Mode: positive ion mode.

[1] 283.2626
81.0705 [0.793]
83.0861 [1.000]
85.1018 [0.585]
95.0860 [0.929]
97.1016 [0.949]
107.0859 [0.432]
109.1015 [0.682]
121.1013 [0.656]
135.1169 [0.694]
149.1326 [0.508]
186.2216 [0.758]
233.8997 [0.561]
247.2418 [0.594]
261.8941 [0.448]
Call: Composition C18H35O2+; not identified further. This scan alone may not settle the call. (p = 0.94). RT = 8.1 min

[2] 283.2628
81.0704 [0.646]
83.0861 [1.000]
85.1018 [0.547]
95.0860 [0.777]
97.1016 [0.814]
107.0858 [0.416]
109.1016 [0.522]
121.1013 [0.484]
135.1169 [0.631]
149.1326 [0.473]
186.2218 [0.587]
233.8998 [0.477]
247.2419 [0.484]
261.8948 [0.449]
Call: Composition C18H35O2+; not identified further. This scan alone may not settle the call. (p = 0.98). RT = 8.2 min

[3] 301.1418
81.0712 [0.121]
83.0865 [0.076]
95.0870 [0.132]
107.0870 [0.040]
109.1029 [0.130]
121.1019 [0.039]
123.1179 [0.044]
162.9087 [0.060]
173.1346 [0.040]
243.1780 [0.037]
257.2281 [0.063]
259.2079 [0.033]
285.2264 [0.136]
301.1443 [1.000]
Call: Peaks explained: 109.1029 C8H13+, 95.0870 C7H11+, 81.0712 C6H9+. Ion formula probably C18H21O4+. (p = 0.72). RT = 8.0 min

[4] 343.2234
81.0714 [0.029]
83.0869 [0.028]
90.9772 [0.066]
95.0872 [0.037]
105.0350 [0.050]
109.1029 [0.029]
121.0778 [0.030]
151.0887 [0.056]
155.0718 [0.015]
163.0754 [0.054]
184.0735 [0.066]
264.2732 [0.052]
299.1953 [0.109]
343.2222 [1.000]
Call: Fragments with one fitting formula: 109.1029 C8H13+, 95.0872 C7H11+, 83.0869 C6H11+, 81.0714 C6H9+. RT = 8.2 min

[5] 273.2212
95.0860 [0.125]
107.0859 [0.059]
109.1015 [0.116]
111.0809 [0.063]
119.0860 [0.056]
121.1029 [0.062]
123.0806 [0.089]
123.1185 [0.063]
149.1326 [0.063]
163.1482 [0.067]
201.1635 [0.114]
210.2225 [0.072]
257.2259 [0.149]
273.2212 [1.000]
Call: Peaks explained: 109.1015 C8H13+, 95.0860 C7H11+. Composition C19H29O+; not identified further. (p = 0.98). RT = 8.2 min

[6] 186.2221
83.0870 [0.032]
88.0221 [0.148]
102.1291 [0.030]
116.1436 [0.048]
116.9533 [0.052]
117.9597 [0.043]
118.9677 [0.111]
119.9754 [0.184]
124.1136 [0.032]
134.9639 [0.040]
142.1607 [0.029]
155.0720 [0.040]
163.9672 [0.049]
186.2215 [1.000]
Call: Ion formula probably C12H28N+. This scan alone may not settle the call. RT = 8.2 min

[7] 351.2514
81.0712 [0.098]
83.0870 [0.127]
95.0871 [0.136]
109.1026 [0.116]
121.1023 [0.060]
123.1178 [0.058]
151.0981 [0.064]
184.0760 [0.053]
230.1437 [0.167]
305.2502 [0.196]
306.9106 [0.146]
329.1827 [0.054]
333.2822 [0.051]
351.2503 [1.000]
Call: Fragments with one fitting formula: 121.1023 C9H13+, 109.1026 C8H13+, 95.0871 C7H11+, 83.0870 C6H11+, 81.0712 C6H9+. RT = 8.2 min

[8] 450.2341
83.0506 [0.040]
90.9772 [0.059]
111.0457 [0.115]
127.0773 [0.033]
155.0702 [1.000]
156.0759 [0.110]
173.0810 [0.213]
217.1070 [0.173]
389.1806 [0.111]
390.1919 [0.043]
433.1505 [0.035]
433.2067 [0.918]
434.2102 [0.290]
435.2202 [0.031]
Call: Fragment formulas: 433.2067 C20H33O10+, 217.1070 C10H17O5+, 173.0810 C8H13O4+, 155.0702 C8H11O3+. [M+NH4]+ of C20H32O10, probably 1,4,7,14,17,20-hexaoxacyclohexacosane-8,13,21,26-tetrone, O=C1CCCCC(=O)OCCOCCOC(=O)CCCCC(=O)OCCOCCO1. Likely class: Carboxylic acids and derivatives. (p = 0.74). RT = 8.2 min.
Possible structures for C20H32O10 [M+NH4]+ (probability): 1,4,7,14,17,20-hexaoxacyclohexacosane-8,13,21,26-tetrone, O=C1CCCCC(=O)OCCOCCOC(=O)CCCCC(=O)OCCOCCO1 (0.74) | none of these (0.26)

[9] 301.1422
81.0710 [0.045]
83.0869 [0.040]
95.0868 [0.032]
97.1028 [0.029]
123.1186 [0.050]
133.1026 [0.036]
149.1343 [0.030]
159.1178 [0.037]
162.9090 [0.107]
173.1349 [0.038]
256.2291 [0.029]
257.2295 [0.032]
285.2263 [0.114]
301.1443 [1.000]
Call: Ion formula probably C18H21O4+. This scan alone may not settle the call. RT = 8.1 min

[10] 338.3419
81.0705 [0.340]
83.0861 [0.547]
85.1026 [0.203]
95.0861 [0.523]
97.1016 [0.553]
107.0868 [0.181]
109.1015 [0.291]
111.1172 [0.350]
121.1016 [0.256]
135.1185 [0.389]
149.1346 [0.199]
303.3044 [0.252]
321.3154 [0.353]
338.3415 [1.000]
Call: Main product ions: 97.1016 C7H13+, 95.0861 C7H11+, 83.0861 C6H11+. Likely formula C22H43NO ([M+H]+, ion C22H44NO+). Likely class: Fatty Acyls. (p = 0.96). RT = 8.0 min

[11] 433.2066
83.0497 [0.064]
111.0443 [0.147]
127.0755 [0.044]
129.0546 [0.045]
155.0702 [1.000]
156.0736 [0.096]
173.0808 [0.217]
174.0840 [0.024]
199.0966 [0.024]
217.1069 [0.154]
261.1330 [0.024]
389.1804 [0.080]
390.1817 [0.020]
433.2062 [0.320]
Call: Fragments: 389.1804 C18H29O9+, 217.1069 C10H17O5+, 173.0808 C8H13O4+, 155.0702 C8H11O3+, 111.0443 C6H7O2+, 83.0497 C5H7O+. [M+H]+ of C20H32O10; best candidate, uncertain: 1,4,7,14,17,20-hexaoxacyclohexacosane-8,13,21,26-tetrone, O=C1CCCCC(=O)OCCOCCOC(=O)CCCCC(=O)OCCOCCO1. Likely class: Carboxylic acids and derivatives. (p = 0.67). RT = 8.1 min.
Possible structures for C20H32O10 [M+H]+ (probability): 1,4,7,14,17,20-hexaoxacyclohexacosane-8,13,21,26-tetrone, O=C1CCCCC(=O)OCCOCCOC(=O)CCCCC(=O)OCCOCCO1 (0.67) | none of these (0.33)

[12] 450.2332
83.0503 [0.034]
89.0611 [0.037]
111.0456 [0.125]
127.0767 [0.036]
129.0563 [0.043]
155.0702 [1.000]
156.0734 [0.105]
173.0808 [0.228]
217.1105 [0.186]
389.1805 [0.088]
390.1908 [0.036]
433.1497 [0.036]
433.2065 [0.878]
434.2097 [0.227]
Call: Fragments: 433.2065 C20H33O10+, 155.0702 C8H11O3+. [M+NH4]+ of C20H32O10, probably 1,4,7,14,17,20-hexaoxacyclohexacosane-8,13,21,26-tetrone, O=C1CCCCC(=O)OCCOCCOC(=O)CCCCC(=O)OCCOCCO1. Likely class: Carboxylic acids and derivatives. (p = 0.74). RT = 8.0 min.
Possible structures for C20H32O10 [M+NH4]+ (probability): 1,4,7,14,17,20-hexaoxacyclohexacosane-8,13,21,26-tetrone, O=C1CCCCC(=O)OCCOCCOC(=O)CCCCC(=O)OCCOCCO1 (0.74) | none of these (0.26)

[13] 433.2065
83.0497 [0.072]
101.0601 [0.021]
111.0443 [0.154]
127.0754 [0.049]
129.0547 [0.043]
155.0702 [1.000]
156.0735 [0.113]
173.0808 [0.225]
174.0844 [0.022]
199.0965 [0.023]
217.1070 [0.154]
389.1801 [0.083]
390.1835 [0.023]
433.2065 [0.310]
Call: Assigned ions: 217.1070 C10H17O5+, 173.0808 C8H13O4+, 155.0702 C8H11O3+, 111.0443 C6H7O2+. [M+H]+ of C20H32O10; best candidate, uncertain: 1,4,7,14,17,20-hexaoxacyclohexacosane-8,13,21,26-tetrone, O=C1CCCCC(=O)OCCOCCOC(=O)CCCCC(=O)OCCOCCO1. Likely class: Carboxylic acids and derivatives. (p = 0.67). RT = 8.2 min.
Possible structures for C20H32O10 [M+H]+ (probability): 1,4,7,14,17,20-hexaoxacyclohexacosane-8,13,21,26-tetrone, O=C1CCCCC(=O)OCCOCCOC(=O)CCCCC(=O)OCCOCCO1 (0.67) | none of these (0.33)

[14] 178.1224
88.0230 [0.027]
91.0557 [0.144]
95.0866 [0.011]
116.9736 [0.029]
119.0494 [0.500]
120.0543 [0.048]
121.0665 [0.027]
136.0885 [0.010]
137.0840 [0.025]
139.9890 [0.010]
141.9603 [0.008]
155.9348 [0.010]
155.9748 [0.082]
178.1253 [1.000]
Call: Candidate ion formulas, none certain: C11H16NO+ (59% of fragment height). The first would be C11H15NO as [M+H]+. Assuming C11H16NO+: main product ions: 121.0665 C8H9O+, 119.0494 C8H7O+, 91.0557 C7H7+. Losses from the precursor: C3H9N to 119.0494. RT = 8.0 min

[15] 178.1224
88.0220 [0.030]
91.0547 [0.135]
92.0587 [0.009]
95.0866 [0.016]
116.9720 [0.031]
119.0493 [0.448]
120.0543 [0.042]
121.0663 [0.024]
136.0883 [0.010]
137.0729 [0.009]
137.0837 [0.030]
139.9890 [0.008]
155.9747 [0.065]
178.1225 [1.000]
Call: Composition C11H16NO+; not identified further. This scan alone may not settle the call. (p = 0.97). RT = 8.1 min

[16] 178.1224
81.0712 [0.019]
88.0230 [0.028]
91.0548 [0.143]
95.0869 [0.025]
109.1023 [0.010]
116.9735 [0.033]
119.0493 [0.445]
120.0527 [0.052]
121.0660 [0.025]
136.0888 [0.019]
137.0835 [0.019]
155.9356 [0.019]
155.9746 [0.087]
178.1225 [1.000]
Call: Composition C11H16NO+; not identified further. This scan alone may not settle the call. (p = 0.90). RT = 8.2 min

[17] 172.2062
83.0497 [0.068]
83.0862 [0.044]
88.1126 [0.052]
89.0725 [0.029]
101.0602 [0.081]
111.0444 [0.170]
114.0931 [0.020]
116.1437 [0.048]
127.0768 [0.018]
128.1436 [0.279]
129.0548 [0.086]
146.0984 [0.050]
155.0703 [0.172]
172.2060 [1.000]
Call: Ion formula probably C11H26N+. The call may need more than this one scan. RT = 8.0 min

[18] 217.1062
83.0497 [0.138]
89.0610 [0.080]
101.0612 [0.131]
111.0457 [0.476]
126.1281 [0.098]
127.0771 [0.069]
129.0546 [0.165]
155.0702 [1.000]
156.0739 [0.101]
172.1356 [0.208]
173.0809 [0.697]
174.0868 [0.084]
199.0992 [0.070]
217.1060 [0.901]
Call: Fragments: 173.0809 C8H13O4+, 155.0702 C8H11O3+, 129.0546 C6H9O3+, 111.0457 C6H7O2+, 101.0612 C5H9O2+, 83.0497 C5H7O+. [M+H]+ of C10H16O5; best candidate, uncertain: Lactone G (AA-DEG), O=C1CCCCC(=O)OCCOCCO1. (p = 0.62). RT = 8.2 min.
Possible structures for C10H16O5 [M+H]+ (probability): Lactone G (AA-DEG), O=C1CCCCC(=O)OCCOCCO1 (0.62) | none of these (0.38)

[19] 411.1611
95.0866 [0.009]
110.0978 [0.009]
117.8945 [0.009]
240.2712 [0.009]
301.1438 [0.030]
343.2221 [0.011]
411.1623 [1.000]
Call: [M+Na]+ of C18H28O9; best candidate, uncertain: 1,4,7,14,17-pentaoxacyclotricosane-8,13,18,23-tetrone, O=C1CCCCC(=O)OCCOC(=O)CCCCC(=O)OCCOCCO1. Another ion of the same compound would help confirm this. (p = 0.55). RT = 8.2 min

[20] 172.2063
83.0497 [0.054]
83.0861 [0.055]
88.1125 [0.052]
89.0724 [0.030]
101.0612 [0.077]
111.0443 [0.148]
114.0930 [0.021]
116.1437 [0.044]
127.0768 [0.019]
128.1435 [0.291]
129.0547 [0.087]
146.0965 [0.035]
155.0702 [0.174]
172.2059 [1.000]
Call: Ion formula probably C11H26N+. The call may need more than this one scan. RT = 8.2 min

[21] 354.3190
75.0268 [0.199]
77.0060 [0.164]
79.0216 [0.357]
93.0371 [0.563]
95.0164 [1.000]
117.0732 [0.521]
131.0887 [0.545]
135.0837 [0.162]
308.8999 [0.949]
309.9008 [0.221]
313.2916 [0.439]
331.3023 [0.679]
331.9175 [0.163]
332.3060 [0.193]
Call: No confident match or formula. RT = 8.2 min

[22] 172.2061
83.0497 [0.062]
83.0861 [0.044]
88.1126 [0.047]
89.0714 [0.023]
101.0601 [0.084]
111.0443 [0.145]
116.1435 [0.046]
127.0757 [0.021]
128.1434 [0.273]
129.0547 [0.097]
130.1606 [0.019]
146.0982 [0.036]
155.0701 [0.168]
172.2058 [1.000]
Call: Ion formula probably C11H26N+. The call may need more than this one scan. RT = 8.1 min

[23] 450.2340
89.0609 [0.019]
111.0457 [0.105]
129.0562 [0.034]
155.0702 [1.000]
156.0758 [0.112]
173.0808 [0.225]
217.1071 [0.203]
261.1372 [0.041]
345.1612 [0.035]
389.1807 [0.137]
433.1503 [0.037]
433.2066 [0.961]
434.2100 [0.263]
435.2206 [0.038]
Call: Peaks explained: 433.2066 C20H33O10+, 217.1071 C10H17O5+, 173.0808 C8H13O4+, 155.0702 C8H11O3+. [M+NH4]+ of C20H32O10, probably 1,4,7,14,17,20-hexaoxacyclohexacosane-8,13,21,26-tetrone, O=C1CCCCC(=O)OCCOCCOC(=O)CCCCC(=O)OCCOCCO1. Likely class: Carboxylic acids and derivatives. (p = 0.74). RT = 8.1 min.
Possible structures for C20H32O10 [M+NH4]+ (probability): 1,4,7,14,17,20-hexaoxacyclohexacosane-8,13,21,26-tetrone, O=C1CCCCC(=O)OCCOCCOC(=O)CCCCC(=O)OCCOCCO1 (0.74) | none of these (0.26)

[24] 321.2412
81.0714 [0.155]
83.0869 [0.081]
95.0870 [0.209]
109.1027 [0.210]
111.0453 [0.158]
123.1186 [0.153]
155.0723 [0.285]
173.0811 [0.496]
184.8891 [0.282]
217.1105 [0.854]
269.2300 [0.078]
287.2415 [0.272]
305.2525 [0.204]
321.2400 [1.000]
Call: Ion formula probably C18H34NaO3+. This scan alone may not settle the call. RT = 8.1 min

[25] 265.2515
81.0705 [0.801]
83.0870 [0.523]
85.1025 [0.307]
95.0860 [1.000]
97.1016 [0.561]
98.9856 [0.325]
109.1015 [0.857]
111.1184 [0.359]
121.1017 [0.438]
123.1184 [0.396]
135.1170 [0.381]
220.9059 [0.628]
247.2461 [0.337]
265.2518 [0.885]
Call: Ion formula probably C18H33O+. This scan alone may not settle the call. (p = 0.88). RT = 8.1 min

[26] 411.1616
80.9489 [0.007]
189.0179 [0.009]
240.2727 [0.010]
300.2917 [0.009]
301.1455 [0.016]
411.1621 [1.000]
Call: Ion formula probably C18H28NaO9+. Another ion of the same compound would help confirm this. RT = 8.1 min

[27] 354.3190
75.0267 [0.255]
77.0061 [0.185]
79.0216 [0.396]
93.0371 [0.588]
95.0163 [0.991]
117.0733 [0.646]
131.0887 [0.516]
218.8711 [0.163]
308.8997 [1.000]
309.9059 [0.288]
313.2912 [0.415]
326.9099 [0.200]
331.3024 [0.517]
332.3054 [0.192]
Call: Unassigned. RT = 8.1 min

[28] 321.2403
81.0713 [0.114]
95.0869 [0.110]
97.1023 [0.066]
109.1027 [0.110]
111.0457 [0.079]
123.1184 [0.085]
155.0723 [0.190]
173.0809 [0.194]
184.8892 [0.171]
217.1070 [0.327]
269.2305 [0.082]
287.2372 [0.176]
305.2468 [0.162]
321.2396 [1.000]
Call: Ion formula probably C18H34NaO3+. This scan alone may not settle the call. RT = 8.2 min

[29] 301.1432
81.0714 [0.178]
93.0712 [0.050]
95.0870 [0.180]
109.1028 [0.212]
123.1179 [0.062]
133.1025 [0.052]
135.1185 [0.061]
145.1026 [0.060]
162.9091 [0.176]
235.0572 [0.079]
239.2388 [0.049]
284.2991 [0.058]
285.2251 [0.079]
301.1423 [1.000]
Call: Fragments: 123.1179 C9H15+, 109.1028 C8H13+, 95.0870 C7H11+, 81.0714 C6H9+. Ion formula probably C18H21O4+. (p = 0.71). RT = 8.3 min

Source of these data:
Instrument: Q Exactive
Preparation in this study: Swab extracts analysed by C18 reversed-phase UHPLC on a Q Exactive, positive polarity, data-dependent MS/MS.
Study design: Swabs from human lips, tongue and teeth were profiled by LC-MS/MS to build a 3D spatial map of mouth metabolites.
Run type: standard
Method: C18 RP-UHPLC, Q Exactive, positive mode
Title: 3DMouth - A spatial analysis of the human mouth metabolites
Keywords: Human, Swab, Mouth, Teeth
Accession: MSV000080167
